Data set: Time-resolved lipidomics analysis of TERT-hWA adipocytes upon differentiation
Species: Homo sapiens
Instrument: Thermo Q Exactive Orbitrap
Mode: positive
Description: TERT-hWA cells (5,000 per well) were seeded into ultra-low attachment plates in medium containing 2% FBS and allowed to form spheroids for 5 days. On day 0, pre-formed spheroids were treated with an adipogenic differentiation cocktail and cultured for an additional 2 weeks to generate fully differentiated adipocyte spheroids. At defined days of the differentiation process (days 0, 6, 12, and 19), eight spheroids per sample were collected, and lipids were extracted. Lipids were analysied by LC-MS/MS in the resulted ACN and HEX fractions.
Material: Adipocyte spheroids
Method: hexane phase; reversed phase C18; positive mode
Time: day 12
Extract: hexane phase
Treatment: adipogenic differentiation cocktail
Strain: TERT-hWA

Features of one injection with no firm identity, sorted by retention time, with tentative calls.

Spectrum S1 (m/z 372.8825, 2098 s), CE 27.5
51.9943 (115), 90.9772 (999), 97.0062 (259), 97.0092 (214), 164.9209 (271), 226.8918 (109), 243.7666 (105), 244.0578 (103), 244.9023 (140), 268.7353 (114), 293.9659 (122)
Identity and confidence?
Reads as inorganic or metal-containing ion. Confidence 0.80. The spectrum may be mixed.

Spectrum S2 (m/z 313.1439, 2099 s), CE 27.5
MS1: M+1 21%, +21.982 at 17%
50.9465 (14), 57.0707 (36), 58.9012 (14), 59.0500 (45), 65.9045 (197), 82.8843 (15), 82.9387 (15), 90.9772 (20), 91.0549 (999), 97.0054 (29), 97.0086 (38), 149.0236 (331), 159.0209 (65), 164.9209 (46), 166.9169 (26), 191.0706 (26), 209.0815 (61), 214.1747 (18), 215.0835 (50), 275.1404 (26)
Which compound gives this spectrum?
Likely Benzyl butyl phthalate, CCCCOC(=O)c1ccccc1C(=O)OCc1ccccc1 or a close isomer (C19H20O4, [M+H]+). Confidence 0.81.
Peak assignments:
59.0500 = C3H7O+
91.0549 = C7H7+
149.0236 = C8H5O3+
209.0815 = C11H13O4+
Ranked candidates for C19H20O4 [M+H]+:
Benzyl butyl phthalate, CCCCOC(=O)c1ccccc1C(=O)OCc1ccccc1: 81%
something else: 19%

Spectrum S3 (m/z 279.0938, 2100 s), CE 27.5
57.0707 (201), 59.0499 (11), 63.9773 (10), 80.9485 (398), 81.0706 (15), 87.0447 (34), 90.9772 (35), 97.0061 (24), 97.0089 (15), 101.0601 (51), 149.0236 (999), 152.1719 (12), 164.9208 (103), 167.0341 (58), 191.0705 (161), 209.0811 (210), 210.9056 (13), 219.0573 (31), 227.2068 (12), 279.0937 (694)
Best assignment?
Best ion formula, uncertain: C18H16OP+. Much of the strong signal is not assigned to this ion. The spectrum may be mixed.
